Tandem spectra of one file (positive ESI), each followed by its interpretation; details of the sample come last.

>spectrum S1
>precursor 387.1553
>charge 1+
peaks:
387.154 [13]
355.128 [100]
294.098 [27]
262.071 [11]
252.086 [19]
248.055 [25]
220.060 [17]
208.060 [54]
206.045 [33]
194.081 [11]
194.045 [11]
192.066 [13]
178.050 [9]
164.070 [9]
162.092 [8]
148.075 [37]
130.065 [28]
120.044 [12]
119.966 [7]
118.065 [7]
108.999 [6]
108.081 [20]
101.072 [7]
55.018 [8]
Precursor loses CH4O to 355.128. Candidate ion formulas, none certain: C20H23N2O6+ (score 0.63, explains 100%). If right, neutral C20H22N2O6, [M+H]+. Assuming C20H23N2O6+: peaks explained: 355.128 C19H19N2O5+, 294.098 C14H16NO6+, 262.071 C13H12NO5+, 252.086 C12H14NO5+, 248.055 C12H10NO5+, 220.060 C11H10NO4+, 208.060 C10H10NO4+, 206.045 C10H8NO4+, 194.081 C10H12NO3+, 194.045 C9H8NO4+, 192.066 C10H10NO3+, 178.050 C9H8NO3+, 164.070 C9H10NO2+, 162.092 C10H12NO+, 148.075 C9H10NO+, 130.065 C9H8N+, 120.044 C7H6NO+, 118.065 C8H8N+, 108.081 C7H10N+, 101.072 C4H9N2O+, 55.018 C3H3O+. Eluted at 3.2 min.

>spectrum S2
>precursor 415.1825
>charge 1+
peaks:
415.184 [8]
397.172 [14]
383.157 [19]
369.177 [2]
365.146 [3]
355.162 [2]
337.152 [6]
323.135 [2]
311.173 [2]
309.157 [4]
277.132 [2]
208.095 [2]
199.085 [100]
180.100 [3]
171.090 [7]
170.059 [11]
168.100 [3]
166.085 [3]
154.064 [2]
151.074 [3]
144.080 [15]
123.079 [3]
Precursor loses H2O to 397.172, CH4O to 383.157. Candidate ion formulas, none certain: C17H27N4O8+ (score 0.26, explains 84%). Eluted at 3.2 min.

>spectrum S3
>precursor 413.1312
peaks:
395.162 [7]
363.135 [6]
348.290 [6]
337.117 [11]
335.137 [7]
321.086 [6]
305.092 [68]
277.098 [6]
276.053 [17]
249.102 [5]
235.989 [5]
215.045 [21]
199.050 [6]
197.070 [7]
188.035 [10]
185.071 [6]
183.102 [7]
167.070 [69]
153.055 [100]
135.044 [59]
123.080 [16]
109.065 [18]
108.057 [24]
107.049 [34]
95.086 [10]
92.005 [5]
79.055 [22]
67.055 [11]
Fragments with one fitting formula: 153.055 C8H9O3+, 123.080 C8H11O+, 109.065 C7H9O+, 107.049 C7H7O+, 95.086 C7H11+, 79.055 C6H7+, 67.055 C5H7+. Eluted at 3.2 min.

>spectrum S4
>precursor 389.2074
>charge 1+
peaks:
389.207 [100] = C21H29N2O5+ (precursor)
296.150 [78] = C15H22NO5+
296.114 [23]
264.087 [7] = C13H14NO5+
254.139 [73] = C13H20NO4+
242.162 [4]
242.138 [48] = C12H20NO4+
236.092 [3]
222.112 [95] = C12H16NO3+
210.112 [66] = C11H16NO3+
210.078 [9] = C13H10N2O+•
194.081 [4] = C10H12NO3+
190.086 [4] = C11H12NO2+
182.081 [7] = C9H12NO3+
168.102 [85] = C9H14NO2+
166.086 [9] = C9H12NO2+
162.091 [3]
154.086 [18] = C8H12NO2+
148.076 [62] = C9H10NO+
146.060 [3]
139.075 [16] = C8H11O2+
138.091 [31] = C8H12NO+
136.075 [20] = C8H10NO+
130.065 [41] = C9H8N+
106.065 [6] = C7H8N+
85.029 [11] = C4H5O2+
84.081 [5] = C5H10N+
55.019 [6] = C3H3O+
C21H29N2O5+; most likely C21H28N2O5 as [M+H]+. No structure assigned. Estimated probability 0.80. Eluted at 3.3 min.

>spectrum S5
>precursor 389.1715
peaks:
296.149 [90] = C15H22NO5+
296.113 [31] = C14H18NO6+
264.087 [9] = C13H14NO5+
254.164 [6]
254.139 [74] = C13H20NO4+
242.139 [43] = C12H20NO4+
236.092 [7] = C12H14NO4+
222.112 [100] = C12H16NO3+
210.112 [73] = C11H16NO3+
210.079 [13] = C13H10N2O+•
194.118 [5] = C11H16NO2+
190.086 [4] = C11H12NO2+
182.081 [15] = C9H12NO3+
168.102 [83] = C9H14NO2+
166.086 [13] = C9H12NO2+
154.086 [15] = C8H12NO2+
148.107 [4]
148.076 [76] = C9H10NO+
146.060 [6] = C9H8NO+
139.075 [25] = C8H11O2+
138.091 [34] = C8H12NO+
136.076 [25] = C8H10NO+
130.065 [47] = C9H8N+
124.076 [4] = C7H10NO+
92.011 [5]
85.029 [17] = C4H5O2+
84.081 [6] = C5H10N+
55.019 [6] = C3H3O+
Tentative composition C20H25N2O6+. Estimated probability 0.57. Eluted at 3.3 min.

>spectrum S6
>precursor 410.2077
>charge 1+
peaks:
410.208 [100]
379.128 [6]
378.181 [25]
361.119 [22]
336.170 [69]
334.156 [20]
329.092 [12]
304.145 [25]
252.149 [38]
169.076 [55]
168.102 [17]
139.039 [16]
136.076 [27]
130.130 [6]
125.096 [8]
Precursor loses CH4O to 378.181. Candidate ion formulas, none certain: C23H28N3O4+ (score 0.74, explains 80%). If right, neutral C23H27N3O4, [M+H]+. Assuming C23H28N3O4+: fragments: 378.181 C22H24N3O3+, 336.170 C20H22N3O2+, 334.156 C20H20N3O2+, 304.145 C19H18N3O+, 252.149 C16H18N3+, 169.076 C11H9N2+, 168.102 C9H14NO2+, 139.039 C7H7O3+, 136.076 C8H10NO+, 125.096 C8H13O+. Eluted at 3.3 min.

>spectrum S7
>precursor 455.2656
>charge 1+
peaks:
455.263 [7] = C25H35N4O4+ (precursor)
410.207 [100] = C23H28N3O4+
378.181 [18] = C22H24N3O3+
367.203 [11] = C22H27N2O3+
336.170 [54] = C20H22N3O2+
334.155 [14] = C22H22O3+•
304.145 [16] = C21H20O2+•
252.149 [18] = C16H18N3+
169.076 [27] = C11H9N2+
168.102 [11] = C9H14NO2+
139.039 [11] = C7H7O3+
85.028 [5] = C4H5O2+
Tentative composition C25H35N4O4+. Estimated probability 0.83. Eluted at 3.3 min.
Ranked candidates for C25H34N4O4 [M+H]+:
- COc1cc(-c2cn(C)c(=O)c3cnc(NCCCCCO)cc23)c(OC)cc1CN(C)C (10%)
- CC1CN(C(C)CO)C(=O)Cc2cc(NC(=O)Nc3ccccc3)ccc2OC1CN(C)C (5%)
- something else (85%)

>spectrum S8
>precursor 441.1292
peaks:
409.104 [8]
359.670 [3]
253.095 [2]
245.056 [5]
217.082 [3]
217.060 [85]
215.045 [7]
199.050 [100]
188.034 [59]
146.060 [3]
Candidate ion formulas, none certain: C22H21N2O8+ (score 0.60, explains 91%). Assuming C22H21N2O8+: fragments: 409.104 C21H17N2O7+, 245.056 C12H9N2O4+, 217.060 C11H9N2O3+, 215.045 C11H7N2O3+, 199.050 C11H7N2O2+, 188.034 C10H6NO3+. Eluted at 3.3 min.

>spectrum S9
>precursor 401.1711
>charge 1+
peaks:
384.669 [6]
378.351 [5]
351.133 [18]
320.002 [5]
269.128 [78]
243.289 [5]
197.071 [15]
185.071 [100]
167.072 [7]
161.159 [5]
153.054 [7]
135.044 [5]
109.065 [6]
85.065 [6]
Precursor loses C5H8O4 to 269.128. Candidate ion formulas, none certain: C21H25N2O6+ (score 0.62, explains 73%). If right, neutral C21H24N2O6, [M+H]+. Assuming C21H25N2O6+: peaks explained: 351.133 C20H19N2O4+, 269.128 C16H17N2O2+, 197.071 C12H9N2O+, 185.071 C11H9N2O+, 153.054 C8H9O3+, 135.044 C8H7O2+, 109.065 C7H9O+, 85.065 C5H9O+. Eluted at 3.4 min.

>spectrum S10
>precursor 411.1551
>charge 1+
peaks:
411.152 [20] = C22H23N2O6+ (precursor)
379.128 [20] = C21H19N2O5+
367.165 [100] = C21H23N2O4+
351.131 [15]
336.111 [6]
335.138 [67] = C20H19N2O3+
333.123 [6] = C20H17N2O3+
320.115 [5]
319.106 [13] = C19H15N2O3+
311.137 [7]
307.142 [10]
303.111 [9] = C19H15N2O2+
292.120 [5]
291.113 [11] = C18H15N2O2+
279.112 [19] = C17H15N2O2+
277.095 [4]
276.123 [5] = C15H18NO4+
275.117 [9] = C18H15N2O+
264.124 [7] = C14H18NO4+
263.117 [18] = C17H15N2O+
251.117 [11] = C16H15N2O+
249.102 [8] = C16H13N2O+
247.086 [6] = C16H11N2O+
236.094 [5]
197.071 [8] = C12H9N2O+
185.071 [7] = C11H9N2O+
170.060 [4] = C11H8NO+
144.080 [14] = C10H10N+
Tentative composition C22H23N2O6+. Estimated probability 0.80. Eluted at 3.4 min.

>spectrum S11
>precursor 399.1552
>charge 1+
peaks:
399.151 [19] = C21H23N2O6+ (precursor)
371.157 [10]
339.134 [4] = C19H19N2O4+
323.673 [4]
228.123 [42] = C11H18NO4+
201.065 [6] = C11H9N2O2+
196.096 [38] = C10H14NO3+
172.039 [25] = C10H6NO2+
168.102 [100] = C9H14NO2+
154.086 [17] = C8H12NO2+
144.044 [76] = C9H6NO+
139.075 [17] = C8H11O2+
111.044 [5] = C6H7O2+
61.995 [3]
Tentative composition C21H23N2O6+. This ion alone may not settle the call. Estimated probability 0.86. Eluted at 3.4 min.

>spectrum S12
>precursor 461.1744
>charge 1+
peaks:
461.174 [35] = C23H29N2O6S+ (precursor)
382.188 [17] = C22H26N2O4+•
367.165 [3]
365.186 [100] = C22H25N2O3+
353.151 [5]
351.171 [8] = C21H23N2O3+
345.127 [6] = C18H21N2O3S+
335.139 [5] = C20H19N2O3+
333.159 [11] = C21H21N2O2+
321.124 [4]
301.132 [3]
273.137 [3]
249.138 [3]
237.104 [3]
236.129 [4]
224.114 [3]
219.253 [2]
199.087 [3]
Tentative composition C23H29N2O6S+. Estimated probability 0.69. Eluted at 3.5 min.

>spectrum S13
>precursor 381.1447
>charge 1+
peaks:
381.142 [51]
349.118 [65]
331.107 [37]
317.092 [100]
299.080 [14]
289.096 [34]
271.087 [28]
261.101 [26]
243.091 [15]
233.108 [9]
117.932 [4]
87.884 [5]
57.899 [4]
Precursor loses CH4O to 349.118. Candidate ion formulas, none certain: C21H21N2O5+ (score 0.82, explains 89%). If right, neutral C21H20N2O5, [M+H]+. Assuming C21H21N2O5+: fragments: 349.118 C20H17N2O4+, 331.107 C20H15N2O3+, 317.092 C19H13N2O3+, 299.080 C19H11N2O2+, 289.096 C18H13N2O2+, 271.087 C18H11N2O+, 261.101 C17H13N2O+, 243.091 C17H11N2+, 233.108 C16H13N2+. Eluted at 3.5 min.

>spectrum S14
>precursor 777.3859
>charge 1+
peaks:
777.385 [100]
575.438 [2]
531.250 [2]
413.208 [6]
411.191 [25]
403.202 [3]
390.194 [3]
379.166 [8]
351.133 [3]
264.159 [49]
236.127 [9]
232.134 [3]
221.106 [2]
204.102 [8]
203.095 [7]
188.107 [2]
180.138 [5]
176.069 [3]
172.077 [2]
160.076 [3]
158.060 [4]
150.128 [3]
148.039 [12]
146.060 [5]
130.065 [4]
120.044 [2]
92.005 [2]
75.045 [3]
Fragments with one fitting formula: 150.128 C10H16N+, 130.065 C9H8N+, 75.045 C3H7O2+. Eluted at 3.5 min.

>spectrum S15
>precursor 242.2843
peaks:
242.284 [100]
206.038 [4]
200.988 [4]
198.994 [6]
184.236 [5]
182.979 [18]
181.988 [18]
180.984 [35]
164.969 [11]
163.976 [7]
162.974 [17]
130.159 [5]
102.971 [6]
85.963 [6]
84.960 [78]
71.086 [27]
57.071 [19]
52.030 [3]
The ion is C16H36N+. Some main peaks are unassigned, so the spectrum may be mixed. Eluted at 3.6 min.

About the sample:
MS platform: LTQ Orbitrap
Study design: A collection of pure natural compounds isolated from plants by a company, analysed by MS/MS for a spectral library. There is no experimental comparison between groups.
Run type: standard
Method: positive mode, LTQ Orbitrap
Material: pure plant-isolated natural compound
Dataset: MSMS-Chooser-[PF017811-01]
Tags: Natural Products, Plant isolated compounds, Pure compounds
Repository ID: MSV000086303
